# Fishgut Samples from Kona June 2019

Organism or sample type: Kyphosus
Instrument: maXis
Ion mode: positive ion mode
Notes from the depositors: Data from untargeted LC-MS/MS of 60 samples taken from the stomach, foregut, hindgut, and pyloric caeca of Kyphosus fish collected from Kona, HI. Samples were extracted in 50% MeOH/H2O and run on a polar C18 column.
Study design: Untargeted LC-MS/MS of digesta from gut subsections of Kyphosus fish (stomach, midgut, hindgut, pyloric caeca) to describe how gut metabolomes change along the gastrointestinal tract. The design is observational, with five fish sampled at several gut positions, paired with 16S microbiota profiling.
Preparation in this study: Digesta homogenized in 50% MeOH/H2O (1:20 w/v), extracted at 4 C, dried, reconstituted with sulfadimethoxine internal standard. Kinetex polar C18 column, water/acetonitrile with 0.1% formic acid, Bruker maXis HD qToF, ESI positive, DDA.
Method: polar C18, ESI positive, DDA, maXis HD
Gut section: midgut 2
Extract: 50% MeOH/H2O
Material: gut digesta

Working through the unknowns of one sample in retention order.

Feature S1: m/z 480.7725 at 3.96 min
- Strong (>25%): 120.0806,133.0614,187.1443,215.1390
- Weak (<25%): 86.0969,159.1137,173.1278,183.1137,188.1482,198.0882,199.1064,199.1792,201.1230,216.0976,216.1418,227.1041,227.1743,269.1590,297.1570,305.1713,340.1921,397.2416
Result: Low-mass fragments fit 120.0806 C8H10N+, 86.0969 C5H12N+.

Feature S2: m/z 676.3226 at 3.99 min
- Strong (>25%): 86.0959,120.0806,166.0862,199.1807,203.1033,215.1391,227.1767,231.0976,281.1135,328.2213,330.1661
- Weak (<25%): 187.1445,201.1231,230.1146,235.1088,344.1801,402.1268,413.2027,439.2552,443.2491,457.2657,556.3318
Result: Low-mass fragments fit 120.0806 C8H10N+, 86.0959 C5H12N+. Formula candidates: C35H47N3NaO9+, score 0.12.

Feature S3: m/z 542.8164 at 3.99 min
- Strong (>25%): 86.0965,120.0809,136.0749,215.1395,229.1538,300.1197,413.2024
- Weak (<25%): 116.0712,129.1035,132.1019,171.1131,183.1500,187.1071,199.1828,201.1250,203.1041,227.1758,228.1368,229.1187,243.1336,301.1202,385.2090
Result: Low-mass fragments fit 171.1131 C8H15N2O2+, 132.1019 C6H14NO2+, 120.0809 C8H10N+, 116.0712 C5H10NO2+, 86.0965 C5H12N+.

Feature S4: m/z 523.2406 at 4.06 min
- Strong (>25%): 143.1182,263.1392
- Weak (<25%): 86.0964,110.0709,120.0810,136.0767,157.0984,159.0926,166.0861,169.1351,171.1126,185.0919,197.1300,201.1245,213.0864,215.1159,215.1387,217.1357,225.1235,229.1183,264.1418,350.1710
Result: Low-mass fragments fit 143.1182 C7H15N2O+, 120.0810 C8H10N+, 110.0709 C5H8N3+, 86.0964 C5H12N+.

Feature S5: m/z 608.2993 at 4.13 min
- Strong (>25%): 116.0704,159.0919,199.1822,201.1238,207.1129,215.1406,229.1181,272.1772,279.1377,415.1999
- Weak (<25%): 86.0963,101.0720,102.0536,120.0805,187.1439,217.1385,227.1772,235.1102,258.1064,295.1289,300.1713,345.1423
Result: Low-mass fragments fit 159.0919 C10H11N2+, 120.0805 C8H10N+, 116.0704 C5H10NO2+, 86.0963 C5H12N+.

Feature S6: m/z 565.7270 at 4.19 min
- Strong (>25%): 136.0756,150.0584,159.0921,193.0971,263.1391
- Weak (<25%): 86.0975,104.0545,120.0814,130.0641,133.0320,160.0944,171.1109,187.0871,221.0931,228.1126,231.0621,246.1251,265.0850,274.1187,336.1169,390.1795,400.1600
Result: Low-mass fragments fit 159.0921 C10H11N2+, 136.0756 C8H10NO+, 120.0814 C8H10N+.

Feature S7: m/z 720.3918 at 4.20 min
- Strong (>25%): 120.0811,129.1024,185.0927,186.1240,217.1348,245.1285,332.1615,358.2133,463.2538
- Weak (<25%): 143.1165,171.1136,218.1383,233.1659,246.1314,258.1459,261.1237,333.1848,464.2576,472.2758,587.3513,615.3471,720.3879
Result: Low-mass fragments fit 129.1024 C6H13N2O+, 120.0811 C8H10N+.

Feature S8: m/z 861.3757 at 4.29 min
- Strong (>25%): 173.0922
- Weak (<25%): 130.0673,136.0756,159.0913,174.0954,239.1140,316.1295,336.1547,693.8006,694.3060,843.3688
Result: Low-mass fragments fit 173.0922 C7H13N2O3+, 159.0913 C10H11N2+, 136.0756 C8H10NO+.

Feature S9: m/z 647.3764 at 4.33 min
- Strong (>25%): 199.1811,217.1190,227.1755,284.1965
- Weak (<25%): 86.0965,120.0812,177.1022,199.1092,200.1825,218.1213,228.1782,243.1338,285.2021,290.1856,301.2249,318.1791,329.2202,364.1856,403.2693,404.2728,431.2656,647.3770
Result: Low-mass fragments fit 120.0812 C8H10N+, 86.0965 C5H12N+.

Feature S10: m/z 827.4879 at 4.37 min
- Strong (>25%): 284.1975 [C14H26N3O3+],431.2137
- Weak (<25%): 143.1189,157.0970,185.0923 [C8H13N2O3+],199.1807 [C11H23N2O+],227.1761 [C12H23N2O2+],247.1292,285.2004,300.1194 [C12H18N3O6+],318.1313,334.1611 [C13H24N3O7+],369.2864 [C19H37N4O3+],370.2897,397.2809,413.2042,432.2164,433.2187,827.4850 [C38H67N8O12+ precursor]
Result: Tentative composition C38H67N8O12+.

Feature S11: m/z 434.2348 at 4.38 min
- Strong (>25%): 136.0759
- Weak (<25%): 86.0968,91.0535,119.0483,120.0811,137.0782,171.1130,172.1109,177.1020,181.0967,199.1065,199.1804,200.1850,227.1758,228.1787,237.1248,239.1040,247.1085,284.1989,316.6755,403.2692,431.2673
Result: Low-mass fragments fit 171.1130 C8H15N2O2+, 136.0759 C8H10NO+, 120.0811 C8H10N+, 86.0968 C5H12N+.

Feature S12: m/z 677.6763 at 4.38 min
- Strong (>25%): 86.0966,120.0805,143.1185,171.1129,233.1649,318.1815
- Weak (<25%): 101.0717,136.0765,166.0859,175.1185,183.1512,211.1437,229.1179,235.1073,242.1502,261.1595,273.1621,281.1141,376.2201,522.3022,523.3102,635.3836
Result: Low-mass fragments fit 171.1129 C8H15N2O2+, 143.1185 C7H15N2O+, 120.0805 C8H10N+, 101.0717 C4H9N2O+, 86.0966 C5H12N+.

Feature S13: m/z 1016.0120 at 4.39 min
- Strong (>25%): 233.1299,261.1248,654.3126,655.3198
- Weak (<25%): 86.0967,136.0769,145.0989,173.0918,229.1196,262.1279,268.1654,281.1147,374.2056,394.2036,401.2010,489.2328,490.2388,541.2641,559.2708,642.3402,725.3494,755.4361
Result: Low-mass fragments fit 173.0918 C7H13N2O3+, 86.0967 C5H12N+.

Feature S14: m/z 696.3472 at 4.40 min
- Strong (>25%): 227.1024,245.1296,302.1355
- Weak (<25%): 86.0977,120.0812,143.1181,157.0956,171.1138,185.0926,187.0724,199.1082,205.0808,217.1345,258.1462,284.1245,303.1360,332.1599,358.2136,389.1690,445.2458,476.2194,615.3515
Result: Low-mass fragments fit 143.1181 C7H15N2O+, 120.0812 C8H10N+.

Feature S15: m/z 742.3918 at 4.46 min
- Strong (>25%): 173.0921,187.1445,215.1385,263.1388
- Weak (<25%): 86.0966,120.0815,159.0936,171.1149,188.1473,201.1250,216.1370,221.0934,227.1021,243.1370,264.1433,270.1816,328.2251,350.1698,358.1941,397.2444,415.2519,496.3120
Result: Low-mass fragments fit 173.0921 C7H13N2O3+, 120.0815 C8H10N+, 86.0966 C5H12N+.

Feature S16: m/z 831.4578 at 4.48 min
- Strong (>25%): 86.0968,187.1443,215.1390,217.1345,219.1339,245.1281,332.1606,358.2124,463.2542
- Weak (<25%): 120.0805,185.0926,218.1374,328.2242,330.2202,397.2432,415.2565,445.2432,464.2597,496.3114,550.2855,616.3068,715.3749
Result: Low-mass fragments fit 120.0805 C8H10N+, 86.0968 C5H12N+.

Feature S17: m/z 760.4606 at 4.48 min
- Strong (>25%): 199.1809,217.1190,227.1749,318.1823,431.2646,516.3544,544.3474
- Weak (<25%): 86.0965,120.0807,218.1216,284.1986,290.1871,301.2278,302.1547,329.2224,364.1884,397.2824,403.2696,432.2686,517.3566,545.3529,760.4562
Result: Low-mass fragments fit 120.0807 C8H10N+, 86.0965 C5H12N+.

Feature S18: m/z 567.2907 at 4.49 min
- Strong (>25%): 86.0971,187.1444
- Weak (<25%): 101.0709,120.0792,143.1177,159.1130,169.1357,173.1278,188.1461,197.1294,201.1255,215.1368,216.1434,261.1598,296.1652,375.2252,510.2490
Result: Low-mass fragments fit 159.1130 C7H15N2O2+, 101.0709 C4H9N2O+, 86.0971 C5H12N+.

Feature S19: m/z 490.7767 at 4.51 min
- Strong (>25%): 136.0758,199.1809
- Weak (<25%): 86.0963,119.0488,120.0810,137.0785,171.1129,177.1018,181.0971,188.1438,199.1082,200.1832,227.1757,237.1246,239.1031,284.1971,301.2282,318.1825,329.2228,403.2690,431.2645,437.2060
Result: Low-mass fragments fit 171.1129 C8H15N2O2+, 136.0758 C8H10NO+, 120.0810 C8H10N+, 86.0963 C5H12N+.

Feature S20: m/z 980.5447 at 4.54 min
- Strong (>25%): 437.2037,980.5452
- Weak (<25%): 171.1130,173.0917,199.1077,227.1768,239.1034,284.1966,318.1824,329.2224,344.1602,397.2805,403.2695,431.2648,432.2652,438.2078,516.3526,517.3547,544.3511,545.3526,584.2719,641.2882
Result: Low-mass fragments fit 173.0917 C7H13N2O3+, 171.1130 C8H15N2O2+.

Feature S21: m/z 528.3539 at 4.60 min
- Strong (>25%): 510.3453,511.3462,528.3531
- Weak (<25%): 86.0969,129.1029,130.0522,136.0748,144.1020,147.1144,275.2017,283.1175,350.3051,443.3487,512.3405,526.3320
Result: Low-mass fragments fit 129.1029 C6H13N2O+, 86.0969 C5H12N+.

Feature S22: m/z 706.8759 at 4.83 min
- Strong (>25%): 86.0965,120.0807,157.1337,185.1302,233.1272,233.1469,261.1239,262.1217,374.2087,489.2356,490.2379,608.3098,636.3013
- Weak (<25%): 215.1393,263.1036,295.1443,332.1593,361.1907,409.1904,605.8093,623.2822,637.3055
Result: Low-mass fragments fit 157.1337 C8H17N2O+, 120.0807 C8H10N+, 86.0965 C5H12N+.
